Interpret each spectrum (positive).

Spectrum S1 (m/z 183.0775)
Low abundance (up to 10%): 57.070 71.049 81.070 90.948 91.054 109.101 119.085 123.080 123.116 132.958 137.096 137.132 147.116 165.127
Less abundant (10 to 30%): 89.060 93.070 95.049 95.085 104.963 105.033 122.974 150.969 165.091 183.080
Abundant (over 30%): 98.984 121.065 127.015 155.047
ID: Ion formula C6H16O4P+; adduct and structure open. RT = 132 s

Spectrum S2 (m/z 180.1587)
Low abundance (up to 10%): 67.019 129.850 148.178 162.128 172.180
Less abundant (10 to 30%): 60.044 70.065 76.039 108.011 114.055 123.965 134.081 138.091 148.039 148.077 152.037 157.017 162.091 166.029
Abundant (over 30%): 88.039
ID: No confident formula. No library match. RT = 716 s

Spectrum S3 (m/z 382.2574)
Low abundance (up to 10%): 57.900 63.895 74.060 [C3H8NO+] 142.822 155.975 167.925 170.167 173.117 [C9H17O3+] 220.090 255.021 260.958 289.073 297.773 329.175
Less abundant (10 to 30%): 59.049 [C3H7O+] 115.075 [C6H11O2+]
Abundant (over 30%): 74.096 [C4H12N+]
ID: Tentative composition C21H36NO5+. RT = 1030 s

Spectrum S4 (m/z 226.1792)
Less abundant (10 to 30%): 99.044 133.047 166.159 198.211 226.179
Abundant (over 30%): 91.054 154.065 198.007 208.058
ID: Precursor loses C2H4O2 to 166.159. By mass alone: 166.159 C11H20N+, 99.044 C5H7O2+. No confident formula. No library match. RT = 950 s

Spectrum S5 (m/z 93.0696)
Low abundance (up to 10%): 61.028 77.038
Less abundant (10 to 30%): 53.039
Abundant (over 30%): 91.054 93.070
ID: Ion formula C7H9+; adduct and structure open. RT = 518 s

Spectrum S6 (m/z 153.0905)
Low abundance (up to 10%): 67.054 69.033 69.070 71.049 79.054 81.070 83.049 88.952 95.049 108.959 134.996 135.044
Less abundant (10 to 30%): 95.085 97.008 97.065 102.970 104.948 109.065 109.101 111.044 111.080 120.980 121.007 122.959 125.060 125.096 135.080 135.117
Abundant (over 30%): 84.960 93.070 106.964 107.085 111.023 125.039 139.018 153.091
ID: Ion formula C9H13O2+; adduct and structure open. Much of the strong signal is not assigned to this ion. RT = 39 s

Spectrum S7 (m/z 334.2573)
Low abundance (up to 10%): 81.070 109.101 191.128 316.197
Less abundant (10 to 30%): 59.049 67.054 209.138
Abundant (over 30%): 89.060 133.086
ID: Tentative formulas, best first: C17H36NO5+ 0.56. If C17H36NO5+: fragment formulas: 209.138 C9H21O5+, 191.128 C9H19O4+, 109.101 C8H13+, 81.070 C6H9+, 67.054 C5H7+, 59.049 C3H7O+. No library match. RT = 1069 s

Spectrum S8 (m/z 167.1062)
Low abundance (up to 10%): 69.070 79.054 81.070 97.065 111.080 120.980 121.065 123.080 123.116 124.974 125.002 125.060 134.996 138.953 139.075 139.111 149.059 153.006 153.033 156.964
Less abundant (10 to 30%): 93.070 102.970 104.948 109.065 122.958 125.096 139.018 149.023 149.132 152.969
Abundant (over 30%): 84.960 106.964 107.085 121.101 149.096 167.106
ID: Ion formula C10H15O2+; adduct and structure open. Another ion of the same compound would help confirm this. RT = 26 s

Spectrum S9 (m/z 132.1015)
Low abundance (up to 10%): 56.050 [C3H6N+ loss of C3H8O2] 58.029 [C2H4NO+ loss of C4H10O] 69.070 [C5H9+ loss of CH5NO2] 72.937 84.044 [C4H6NO+ loss of C2H8O] 86.060 [C4H8NO+ loss of C2H6O] 113.963 114.055 132.102 [C6H14NO2+ precursor]
Less abundant (10 to 30%): 57.034 [C3H5O+ loss of C3H9NO] 72.044 [C3H6NO+ loss of C3H8O]
Abundant (over 30%): 86.096 [C5H12N+ loss of CH2O2]
ID: Likely Leucine, CC(C)CC(N)C(=O)O or a close isomer (C6H13NO2, [M+H]+). Class: Carboxylic acids and derivatives. RT = 153 s.
Structure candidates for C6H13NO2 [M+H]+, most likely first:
  0.40 Leucine, CC(C)CC(N)C(=O)O
  0.60 something else

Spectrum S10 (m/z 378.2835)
Low abundance (up to 10%): 59.049 [C3H7O+] 67.054 [C5H7+] 147.101 [C7H15O3+] 208.822 240.027 253.164 [C11H25O6+] 360.221
Less abundant (10 to 30%): 177.112 [C8H17O4+]
Abundant (over 30%): 89.060 [C4H9O2+] 133.086 [C6H13O3+]
ID: Tentative composition C19H40NO6+. RT = 1074 s

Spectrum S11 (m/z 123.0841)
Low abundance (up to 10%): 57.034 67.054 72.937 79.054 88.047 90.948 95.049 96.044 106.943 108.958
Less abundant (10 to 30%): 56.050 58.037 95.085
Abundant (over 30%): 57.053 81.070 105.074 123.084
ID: Precursor loses H2O to 105.074. No confident formula. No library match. RT = 595 s

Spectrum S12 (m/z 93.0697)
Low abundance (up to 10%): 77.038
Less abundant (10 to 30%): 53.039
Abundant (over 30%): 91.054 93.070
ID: Ion formula C7H9+; adduct and structure open. RT = 606 s

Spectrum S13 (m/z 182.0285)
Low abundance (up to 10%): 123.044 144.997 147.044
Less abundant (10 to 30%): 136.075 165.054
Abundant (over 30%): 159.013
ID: By mass alone: 123.044 C7H7O2+. No confident formula. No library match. RT = 147 s

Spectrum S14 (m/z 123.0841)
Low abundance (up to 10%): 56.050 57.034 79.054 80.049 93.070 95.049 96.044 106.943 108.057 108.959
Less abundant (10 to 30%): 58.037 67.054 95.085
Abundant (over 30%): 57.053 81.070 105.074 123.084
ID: Precursor loses H2O to 105.074. No confident formula. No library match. RT = 793 s

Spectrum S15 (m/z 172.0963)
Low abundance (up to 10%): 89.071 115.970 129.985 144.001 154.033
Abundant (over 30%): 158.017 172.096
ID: Ion formula C8H14NO3+; adduct and structure open. Possibly formed in the source. RT = 372 s

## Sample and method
Instrument: Q Exactive HF
Material: river surface water
Method: LC-HRMS Q Exactive HF, positive mode
Extract: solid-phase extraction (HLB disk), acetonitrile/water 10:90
Setting: river, Luxembourg monitoring
Data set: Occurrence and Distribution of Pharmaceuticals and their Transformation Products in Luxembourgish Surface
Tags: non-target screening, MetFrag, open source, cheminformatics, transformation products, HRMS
